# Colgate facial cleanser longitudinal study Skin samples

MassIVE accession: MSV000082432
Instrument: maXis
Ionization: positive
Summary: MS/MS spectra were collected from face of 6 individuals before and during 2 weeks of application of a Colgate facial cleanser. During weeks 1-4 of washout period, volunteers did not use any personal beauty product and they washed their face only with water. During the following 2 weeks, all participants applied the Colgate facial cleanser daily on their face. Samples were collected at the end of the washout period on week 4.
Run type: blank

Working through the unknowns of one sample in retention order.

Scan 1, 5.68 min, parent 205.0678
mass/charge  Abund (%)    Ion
99.007       100.0        C4H3O3+ (loss of C2H11NaO3)
148.982      9.3
175.022      49.0         C4H8NaO6+ (loss of C2H6)
205.071      30.9
Result: Tentative composition C6H14NaO6+.

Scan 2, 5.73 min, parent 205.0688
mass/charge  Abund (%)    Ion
99.005       100.0        C2H4NaO3+ (loss of C4H10O3)
117.016      17.2         C2H6NaO4+ (loss of C4H8O2)
158.999      7.0
169.082      5.3
175.021      28.7         C4H8NaO6+ (loss of C2H6)
176.027      6.2
181.167      15.0
187.133      6.5
189.039      8.2
205.072      36.4
Result: Tentative composition C6H14NaO6+. A better scan would help confirm this.

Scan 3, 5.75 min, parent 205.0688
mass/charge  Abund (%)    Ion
99.005       100.0        C2H4NaO3+ (loss of C4H10O3)
115.080      5.2
117.014      11.2
157.044      11.0
160.025      8.7
162.040      8.4
175.025      41.3
176.022      9.1
187.095      10.6
205.067      36.4         precursor
Result: Tentative composition C6H14NaO6+. A better scan would help confirm this.

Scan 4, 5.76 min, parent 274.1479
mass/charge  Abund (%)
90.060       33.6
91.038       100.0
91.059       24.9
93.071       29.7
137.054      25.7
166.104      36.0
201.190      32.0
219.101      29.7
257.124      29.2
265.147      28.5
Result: Small ions: 91.038 C3H7O3+.

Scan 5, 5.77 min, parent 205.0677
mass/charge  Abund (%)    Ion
81.031       22.4         C3H6NaO+ (loss of C3H8O5)
87.044       12.5         C4H7O2+ (loss of C2H7NaO4)
99.005       100.0        C2H4NaO3+ (loss of C4H10O3)
145.059      13.3
169.086      14.9
175.018      26.5
182.001      12.4
186.124      12.2
187.145      11.1
205.069      52.0         precursor
Result: Tentative composition C6H14NaO6+. A better scan would help confirm this.

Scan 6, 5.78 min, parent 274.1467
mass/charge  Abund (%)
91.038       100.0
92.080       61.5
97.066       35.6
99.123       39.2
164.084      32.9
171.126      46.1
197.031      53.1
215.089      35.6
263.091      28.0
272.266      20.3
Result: Small ions: 97.066 C6H9O+, 91.038 C3H7O3+.

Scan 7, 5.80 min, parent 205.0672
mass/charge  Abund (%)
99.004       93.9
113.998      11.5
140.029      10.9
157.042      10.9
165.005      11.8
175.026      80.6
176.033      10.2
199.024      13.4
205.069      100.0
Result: Tentative composition C6H14NaO6+. A better scan would help confirm this.

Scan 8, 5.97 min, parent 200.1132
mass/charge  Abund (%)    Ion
75.043       47.1         C3H7O2+ (loss of C3H11NO4)
90.979       13.7
91.038       100.0        C3H7O3+ (loss of C3H11NO3)
103.069      2.2
162.971      16.1
166.106      10.6
167.036      11.1
176.955      8.9
177.006      7.5
181.113      7.9
Result: Tentative composition C6H18NO6+. This spectrum alone may not be enough to confirm it.

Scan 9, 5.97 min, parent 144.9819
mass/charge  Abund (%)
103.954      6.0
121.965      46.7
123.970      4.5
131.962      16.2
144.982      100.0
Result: Likely inorganic or metal-containing ion.

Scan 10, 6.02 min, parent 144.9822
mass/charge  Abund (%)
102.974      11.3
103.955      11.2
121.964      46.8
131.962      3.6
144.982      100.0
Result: Tentative composition C5H2N2NaS+. A better scan would help confirm this.

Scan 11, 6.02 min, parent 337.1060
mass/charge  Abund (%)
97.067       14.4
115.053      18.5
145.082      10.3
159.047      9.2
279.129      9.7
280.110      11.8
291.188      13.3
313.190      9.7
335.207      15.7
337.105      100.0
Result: Tentative composition C18H18NaO5+. Another ion of the same compound would help confirm this.

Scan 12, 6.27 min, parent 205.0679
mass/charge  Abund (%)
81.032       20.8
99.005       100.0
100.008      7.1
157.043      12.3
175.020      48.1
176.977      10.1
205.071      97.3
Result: Candidate ion formulas, none certain: C6H14NaO6+ (67% of fragment height).

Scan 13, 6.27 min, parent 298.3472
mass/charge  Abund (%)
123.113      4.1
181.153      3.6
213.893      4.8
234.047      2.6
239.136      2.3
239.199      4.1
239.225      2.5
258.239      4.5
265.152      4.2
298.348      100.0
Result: Tentative composition C20H44N+. A better scan would help confirm this.

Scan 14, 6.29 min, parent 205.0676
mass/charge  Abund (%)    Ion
81.030       12.6
99.005       100.0        C2H4NaO3+ (loss of C4H10O3)
140.159      6.7
149.020      3.2
175.021      62.6         C4H8NaO6+ (loss of C2H6)
189.107      2.8
203.027      4.1
205.067      31.3         precursor
Result: Tentative composition C6H14NaO6+. Another ion of the same compound would help confirm this.

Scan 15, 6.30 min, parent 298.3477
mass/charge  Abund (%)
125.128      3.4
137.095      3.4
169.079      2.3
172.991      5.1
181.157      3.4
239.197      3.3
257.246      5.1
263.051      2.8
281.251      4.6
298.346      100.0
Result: Tentative composition C20H44N+. A better scan would help confirm this.
